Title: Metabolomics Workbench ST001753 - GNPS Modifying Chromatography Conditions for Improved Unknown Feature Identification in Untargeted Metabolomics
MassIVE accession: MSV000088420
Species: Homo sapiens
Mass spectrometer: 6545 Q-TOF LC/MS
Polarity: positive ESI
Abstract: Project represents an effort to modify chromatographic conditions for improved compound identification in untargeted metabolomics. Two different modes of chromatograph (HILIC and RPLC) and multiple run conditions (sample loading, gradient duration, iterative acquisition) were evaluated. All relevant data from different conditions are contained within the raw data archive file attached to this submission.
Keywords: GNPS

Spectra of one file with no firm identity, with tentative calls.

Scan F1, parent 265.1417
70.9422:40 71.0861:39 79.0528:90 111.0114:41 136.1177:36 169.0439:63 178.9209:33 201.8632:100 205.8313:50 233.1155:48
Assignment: Precursor loses CH4O to 233.1155. By mass alone: 71.0861 C5H11+. No formula scored well. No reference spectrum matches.

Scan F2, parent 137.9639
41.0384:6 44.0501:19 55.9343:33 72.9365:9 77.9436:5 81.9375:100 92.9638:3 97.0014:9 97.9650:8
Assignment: Reads as inorganic or metal-containing ion.

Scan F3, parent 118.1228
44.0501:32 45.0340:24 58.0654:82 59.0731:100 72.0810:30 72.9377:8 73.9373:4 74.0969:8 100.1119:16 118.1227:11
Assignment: Likely N,N-Diethylethanolamine, CCN(CC)CCO (C6H15NO, [M+H]+). Class: Organonitrogen compounds.
Peak formulas, by exact mass: m/z 118.1227 precursor; m/z 100.1119 C6H14N+ loss of H2O; m/z 74.0969 C4H12N+ loss of C2H4O; m/z 72.0810 C4H10N+ loss of C2H6O; m/z 58.0654 C3H8N+ loss of C3H8O; m/z 45.0340 C2H5O+ loss of C4H11N; m/z 44.0501 C2H6N+ loss of C4H10O
Chance of each structure for C6H15NO [M+H]+: 80% N,N-Diethylethanolamine, CCN(CC)CCO; 20% other

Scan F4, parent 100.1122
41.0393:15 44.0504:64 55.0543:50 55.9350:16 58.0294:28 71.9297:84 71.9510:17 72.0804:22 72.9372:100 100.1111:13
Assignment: C6H14N+; most likely C6H13N as [M+H]+. No structure assigned. Much of the strong signal is not assigned to this ion.

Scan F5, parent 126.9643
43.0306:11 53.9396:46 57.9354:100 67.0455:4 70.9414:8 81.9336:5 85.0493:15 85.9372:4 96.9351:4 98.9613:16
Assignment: Reads as inorganic or metal-containing ion.

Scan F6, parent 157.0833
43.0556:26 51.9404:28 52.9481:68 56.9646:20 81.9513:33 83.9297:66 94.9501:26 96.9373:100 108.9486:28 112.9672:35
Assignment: No formula scored well. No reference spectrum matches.

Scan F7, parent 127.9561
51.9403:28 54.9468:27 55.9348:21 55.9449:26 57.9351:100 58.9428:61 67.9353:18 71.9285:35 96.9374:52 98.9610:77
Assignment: Reads as inorganic or metal-containing ion.

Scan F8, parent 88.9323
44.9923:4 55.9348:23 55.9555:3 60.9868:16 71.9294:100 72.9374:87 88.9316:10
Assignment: Reads as inorganic or metal-containing ion.

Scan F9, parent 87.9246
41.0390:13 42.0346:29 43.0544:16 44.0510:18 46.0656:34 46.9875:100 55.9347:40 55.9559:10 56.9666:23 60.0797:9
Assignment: No formula scored well. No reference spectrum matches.

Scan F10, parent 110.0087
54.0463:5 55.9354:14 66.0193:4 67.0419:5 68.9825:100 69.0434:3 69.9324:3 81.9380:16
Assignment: Reads as inorganic or metal-containing ion.

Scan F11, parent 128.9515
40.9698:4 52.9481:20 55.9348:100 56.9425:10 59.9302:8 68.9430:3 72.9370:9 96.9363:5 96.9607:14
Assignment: Reads as inorganic or metal-containing ion.

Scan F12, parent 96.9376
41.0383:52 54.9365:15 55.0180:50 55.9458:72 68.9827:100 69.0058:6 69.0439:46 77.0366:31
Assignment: Reads as inorganic or metal-containing ion.

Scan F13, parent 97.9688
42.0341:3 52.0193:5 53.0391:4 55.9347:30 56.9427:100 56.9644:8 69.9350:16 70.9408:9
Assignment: Reads as inorganic or metal-containing ion.

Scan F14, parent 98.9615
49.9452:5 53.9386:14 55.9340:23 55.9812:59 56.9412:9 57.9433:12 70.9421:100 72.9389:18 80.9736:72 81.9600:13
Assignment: Reads as inorganic or metal-containing ion.

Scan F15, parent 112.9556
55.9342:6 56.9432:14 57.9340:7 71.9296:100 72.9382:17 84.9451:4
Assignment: Reads as inorganic or metal-containing ion.

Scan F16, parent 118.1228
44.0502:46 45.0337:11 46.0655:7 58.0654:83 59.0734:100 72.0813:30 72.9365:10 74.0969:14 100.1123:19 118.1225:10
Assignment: Likely N,N-Diethylethanolamine, CCN(CC)CCO (C6H15NO, [M+H]+). Class: Organonitrogen compounds.
Peak formulas, by exact mass: m/z 118.1225 precursor; m/z 100.1123 C6H14N+ loss of H2O; m/z 74.0969 C4H12N+ loss of C2H4O; m/z 72.0813 C4H10N+ loss of C2H6O; m/z 58.0654 C3H8N+ loss of C3H8O; m/z 46.0655 C2H8N+ loss of C4H8O; m/z 45.0337 C2H5O+ loss of C4H11N; m/z 44.0502 C2H6N+ loss of C4H10O
Chance of each structure for C6H15NO [M+H]+: 80% N,N-Diethylethanolamine, CCN(CC)CCO; 20% other

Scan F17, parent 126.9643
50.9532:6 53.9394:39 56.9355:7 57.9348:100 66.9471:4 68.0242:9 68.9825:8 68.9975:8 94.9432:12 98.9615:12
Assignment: Reads as inorganic or metal-containing ion.

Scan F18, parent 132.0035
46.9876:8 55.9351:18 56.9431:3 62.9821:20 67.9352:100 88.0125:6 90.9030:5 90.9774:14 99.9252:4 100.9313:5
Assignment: Reads as inorganic or metal-containing ion.

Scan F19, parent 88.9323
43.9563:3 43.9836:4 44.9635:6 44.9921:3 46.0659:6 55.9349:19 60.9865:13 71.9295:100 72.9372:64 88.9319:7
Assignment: Reads as inorganic or metal-containing ion.

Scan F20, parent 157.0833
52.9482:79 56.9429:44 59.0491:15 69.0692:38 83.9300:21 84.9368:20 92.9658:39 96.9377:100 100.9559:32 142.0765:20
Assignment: By mass alone: 69.0692 C5H9+, 59.0491 C3H7O+. No formula scored well. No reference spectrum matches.

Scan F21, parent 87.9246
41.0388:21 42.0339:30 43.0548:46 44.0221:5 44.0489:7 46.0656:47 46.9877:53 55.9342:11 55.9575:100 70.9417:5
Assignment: No formula scored well. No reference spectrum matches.

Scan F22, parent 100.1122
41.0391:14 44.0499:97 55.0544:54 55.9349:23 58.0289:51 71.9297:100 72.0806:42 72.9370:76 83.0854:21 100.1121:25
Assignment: C6H14N+; most likely C6H13N as [M+H]+. No structure assigned.

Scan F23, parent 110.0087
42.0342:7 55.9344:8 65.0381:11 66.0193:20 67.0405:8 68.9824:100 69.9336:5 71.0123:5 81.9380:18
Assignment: Reads as inorganic or metal-containing ion.

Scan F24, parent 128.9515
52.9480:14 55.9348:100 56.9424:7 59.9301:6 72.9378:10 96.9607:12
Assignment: Reads as inorganic or metal-containing ion.

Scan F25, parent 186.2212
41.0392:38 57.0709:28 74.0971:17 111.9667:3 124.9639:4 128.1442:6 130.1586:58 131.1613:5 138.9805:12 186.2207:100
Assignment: Tentative composition C12H28N+. The call may need more than this one scan.
Peak formulas, by exact mass: m/z 186.2207 precursor; m/z 130.1586 C8H20N+ loss of C4H8; m/z 74.0971 C4H12N+ loss of C8H16; m/z 41.0392 C3H5+ loss of C9H23N

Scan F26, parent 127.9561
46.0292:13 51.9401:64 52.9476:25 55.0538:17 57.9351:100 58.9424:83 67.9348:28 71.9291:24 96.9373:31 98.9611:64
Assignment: Reads as inorganic or metal-containing ion.

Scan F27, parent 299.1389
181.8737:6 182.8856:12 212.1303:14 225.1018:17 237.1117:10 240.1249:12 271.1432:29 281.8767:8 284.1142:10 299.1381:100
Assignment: C17H19N2O3+; most likely C17H18N2O3 as [M+H]+. No structure assigned.
Peak formulas, by exact mass: m/z 299.1381 precursor; m/z 284.1142 C16H16N2O3+•; m/z 271.1432 C16H19N2O2+ loss of CO; m/z 240.1249 C15H16N2O+•; m/z 225.1018 C14H13N2O+ loss of C3H6O2; m/z 212.1303 C14H16N2+•

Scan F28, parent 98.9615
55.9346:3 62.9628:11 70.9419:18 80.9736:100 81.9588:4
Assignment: Reads as inorganic or metal-containing ion.

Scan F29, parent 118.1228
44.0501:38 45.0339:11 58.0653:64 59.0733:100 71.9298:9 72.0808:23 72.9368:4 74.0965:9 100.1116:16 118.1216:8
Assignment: Likely N,N-Diethylethanolamine, CCN(CC)CCO (C6H15NO, [M+H]+). Class: Organonitrogen compounds.
Peak formulas, by exact mass: m/z 118.1216 precursor; m/z 100.1116 C6H14N+ loss of H2O; m/z 74.0965 C4H12N+ loss of C2H4O; m/z 72.0808 C4H10N+ loss of C2H6O; m/z 58.0653 C3H8N+ loss of C3H8O; m/z 45.0339 C2H5O+ loss of C4H11N; m/z 44.0501 C2H6N+ loss of C4H10O
Chance of each structure for C6H15NO [M+H]+: 80% N,N-Diethylethanolamine, CCN(CC)CCO; 20% other

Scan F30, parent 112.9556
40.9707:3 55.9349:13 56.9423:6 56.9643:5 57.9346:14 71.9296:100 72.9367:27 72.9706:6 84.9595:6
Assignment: Reads as inorganic or metal-containing ion.

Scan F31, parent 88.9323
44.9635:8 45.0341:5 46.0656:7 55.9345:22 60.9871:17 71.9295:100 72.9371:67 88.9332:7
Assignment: Reads as inorganic or metal-containing ion.

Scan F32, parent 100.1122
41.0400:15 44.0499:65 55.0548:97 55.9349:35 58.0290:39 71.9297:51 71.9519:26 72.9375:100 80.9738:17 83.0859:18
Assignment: C6H14N+; most likely C6H13N as [M+H]+. No structure assigned. Much of the strong signal is not assigned to this ion.

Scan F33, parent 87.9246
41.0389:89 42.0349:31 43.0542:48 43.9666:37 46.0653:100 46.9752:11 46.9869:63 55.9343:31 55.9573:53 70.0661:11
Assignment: No formula scored well. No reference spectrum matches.

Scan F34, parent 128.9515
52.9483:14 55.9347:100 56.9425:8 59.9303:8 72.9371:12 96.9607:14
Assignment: Reads as inorganic or metal-containing ion.
